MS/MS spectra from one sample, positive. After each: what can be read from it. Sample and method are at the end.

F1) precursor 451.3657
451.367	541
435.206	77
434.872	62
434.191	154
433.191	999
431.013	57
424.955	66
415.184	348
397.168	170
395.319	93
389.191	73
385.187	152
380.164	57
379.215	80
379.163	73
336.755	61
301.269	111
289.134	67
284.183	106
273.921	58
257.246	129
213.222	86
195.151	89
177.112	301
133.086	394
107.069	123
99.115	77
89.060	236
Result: Ion formula probably C24H51O7+. This scan alone may not settle the call. Retention time: 6.7 min.

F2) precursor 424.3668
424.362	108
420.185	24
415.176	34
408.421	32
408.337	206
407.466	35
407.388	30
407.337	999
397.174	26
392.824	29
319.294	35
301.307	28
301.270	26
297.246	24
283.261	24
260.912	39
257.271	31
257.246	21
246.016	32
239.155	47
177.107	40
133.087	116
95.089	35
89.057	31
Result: Ion formula probably C22H50NO6+. This ion alone may not settle the call. Retention time: 6.7 min.
Peaks: 407.337 = C22H47O6+ loss of NH3; 424.362 = C22H50NO6+ (precursor)

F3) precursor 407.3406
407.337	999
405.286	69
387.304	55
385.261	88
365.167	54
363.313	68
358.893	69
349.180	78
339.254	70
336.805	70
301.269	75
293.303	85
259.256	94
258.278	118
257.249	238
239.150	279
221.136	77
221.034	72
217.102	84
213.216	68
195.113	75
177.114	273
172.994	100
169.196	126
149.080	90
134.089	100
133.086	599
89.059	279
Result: Ion formula probably C22H47O6+. Class: Organooxygen compounds. Retention time: 6.7 min.
Structure candidates for C22H46O6 [M+H]+, most likely first: Laureth-5, CCCCCCCCCCCCOCCOCCOCCOCCOCCO, p=32%; other, p=68%
Peaks: 149.080 = C6H13O4+; 169.196 = C12H25+; 239.150 = C10H23O6+; 257.249 = C16H33O2+; 363.313 = C20H43O5+ loss of C2H4O; 407.337 = C22H47O6+ (precursor)

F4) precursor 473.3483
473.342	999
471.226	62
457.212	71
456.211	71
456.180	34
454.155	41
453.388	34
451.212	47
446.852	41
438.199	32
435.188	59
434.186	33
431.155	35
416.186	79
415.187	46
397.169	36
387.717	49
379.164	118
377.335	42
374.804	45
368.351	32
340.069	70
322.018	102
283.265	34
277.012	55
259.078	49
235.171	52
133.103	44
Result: Ion formula probably C24H50NaO7+. This ion alone may not settle the call. Retention time: 6.7 min.

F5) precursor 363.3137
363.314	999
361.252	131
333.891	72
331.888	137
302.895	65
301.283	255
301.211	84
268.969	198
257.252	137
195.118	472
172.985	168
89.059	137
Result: Ion formula probably C20H43O5+. This scan alone may not settle the call. Retention time: 6.7 min.

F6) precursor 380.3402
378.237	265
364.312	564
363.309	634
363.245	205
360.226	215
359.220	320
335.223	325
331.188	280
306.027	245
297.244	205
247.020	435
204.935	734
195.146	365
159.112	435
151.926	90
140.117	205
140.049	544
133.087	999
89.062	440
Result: Ion formula probably C20H46NO5+. This scan alone may not settle the call. Some main peaks are unassigned, so the spectrum may be mixed. Retention time: 6.7 min.

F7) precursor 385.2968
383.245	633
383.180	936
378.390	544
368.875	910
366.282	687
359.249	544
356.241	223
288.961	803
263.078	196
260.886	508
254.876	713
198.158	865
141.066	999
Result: Composition C20H42NaO5+; not identified further. This ion alone may not settle the call. Retention time: 6.7 min.

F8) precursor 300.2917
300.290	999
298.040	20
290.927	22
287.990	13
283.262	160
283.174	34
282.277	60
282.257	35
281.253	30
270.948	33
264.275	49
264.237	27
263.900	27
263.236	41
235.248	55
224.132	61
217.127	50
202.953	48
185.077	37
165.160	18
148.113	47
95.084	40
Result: Ion formula probably C18H38NO2+. Retention time: 6.8 min.

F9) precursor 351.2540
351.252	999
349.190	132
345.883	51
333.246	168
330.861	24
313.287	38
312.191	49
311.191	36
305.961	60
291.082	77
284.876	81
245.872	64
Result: Composition C19H36NaO4+; not identified further. This ion alone may not settle the call. Retention time: 6.8 min.

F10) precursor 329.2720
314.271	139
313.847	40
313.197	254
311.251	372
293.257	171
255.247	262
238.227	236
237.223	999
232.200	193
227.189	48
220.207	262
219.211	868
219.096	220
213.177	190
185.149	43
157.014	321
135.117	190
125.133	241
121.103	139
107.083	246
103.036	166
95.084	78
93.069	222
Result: Composition C19H37O4+; not identified further. This scan alone may not settle the call. Retention time: 6.8 min.

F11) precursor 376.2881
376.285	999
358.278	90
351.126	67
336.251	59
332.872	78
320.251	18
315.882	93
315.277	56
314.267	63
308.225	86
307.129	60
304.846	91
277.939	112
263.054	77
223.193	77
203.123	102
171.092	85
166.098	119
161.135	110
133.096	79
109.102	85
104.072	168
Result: Precursor loses H2O to 358.278, C5H8 to 308.225. Small ions: 109.102 C8H13+, 104.072 C4H10NO2+. Retention time: 6.8 min.

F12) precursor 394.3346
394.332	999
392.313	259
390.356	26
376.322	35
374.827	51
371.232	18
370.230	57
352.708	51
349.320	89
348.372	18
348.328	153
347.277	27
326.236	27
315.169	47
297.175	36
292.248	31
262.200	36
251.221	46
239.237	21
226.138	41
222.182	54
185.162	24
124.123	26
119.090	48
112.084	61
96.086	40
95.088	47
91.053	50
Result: Ion formula probably C24H44NO3+. Retention time: 6.8 min.

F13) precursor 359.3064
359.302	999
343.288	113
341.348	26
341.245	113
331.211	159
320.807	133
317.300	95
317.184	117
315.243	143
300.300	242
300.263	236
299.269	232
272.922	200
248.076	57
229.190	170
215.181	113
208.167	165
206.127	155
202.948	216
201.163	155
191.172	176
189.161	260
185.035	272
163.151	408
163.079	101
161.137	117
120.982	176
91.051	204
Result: Ion formula probably C23H39N2O+. This scan alone may not settle the call. Some main peaks are unassigned, so the spectrum may be mixed. Retention time: 6.8 min.

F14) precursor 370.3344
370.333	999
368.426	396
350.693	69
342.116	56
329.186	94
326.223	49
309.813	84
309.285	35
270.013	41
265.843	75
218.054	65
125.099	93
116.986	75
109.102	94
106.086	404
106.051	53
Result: Composition C22H44NO3+; not identified further. This scan alone may not settle the call. Retention time: 6.8 min.

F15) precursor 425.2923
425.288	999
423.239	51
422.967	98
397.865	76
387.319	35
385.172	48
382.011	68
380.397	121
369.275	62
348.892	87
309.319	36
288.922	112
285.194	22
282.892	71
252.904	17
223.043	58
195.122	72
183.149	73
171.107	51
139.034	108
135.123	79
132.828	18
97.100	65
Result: Ion formula probably C22H42NaO6+. This ion alone may not settle the call. Retention time: 6.9 min.

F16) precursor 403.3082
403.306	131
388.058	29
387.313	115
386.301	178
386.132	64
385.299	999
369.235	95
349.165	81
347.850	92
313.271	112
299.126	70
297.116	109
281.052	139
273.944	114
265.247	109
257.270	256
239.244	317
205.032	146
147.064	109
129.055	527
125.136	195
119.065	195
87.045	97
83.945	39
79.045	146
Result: Ion formula probably C22H43O6+. This scan alone may not settle the call. Retention time: 6.9 min.

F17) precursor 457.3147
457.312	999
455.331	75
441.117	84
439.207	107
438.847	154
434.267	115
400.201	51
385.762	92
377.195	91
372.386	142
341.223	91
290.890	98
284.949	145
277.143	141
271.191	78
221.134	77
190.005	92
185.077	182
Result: Composition C23H46NaO7+; not identified further. This ion alone may not settle the call. Retention time: 6.9 min.

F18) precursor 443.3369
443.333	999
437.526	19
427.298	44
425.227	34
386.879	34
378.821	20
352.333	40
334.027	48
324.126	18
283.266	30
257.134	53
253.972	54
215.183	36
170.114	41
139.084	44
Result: Composition C23H48NaO6+; not identified further. This ion alone may not settle the call. Retention time: 6.9 min.

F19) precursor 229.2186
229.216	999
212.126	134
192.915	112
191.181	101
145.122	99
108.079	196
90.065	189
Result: Composition C14H29O2+; not identified further. This scan alone may not settle the call. Retention time: 7.0 min.

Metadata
Organism: Homo sapiens
MS platform: maXis
Run details: method: C18 reverse phase, ESI positive, maXis; extract: ethanol-water 1:1; clinical group: healthy; material: facial skin swab
Data set: Shiseido skin samples
Repository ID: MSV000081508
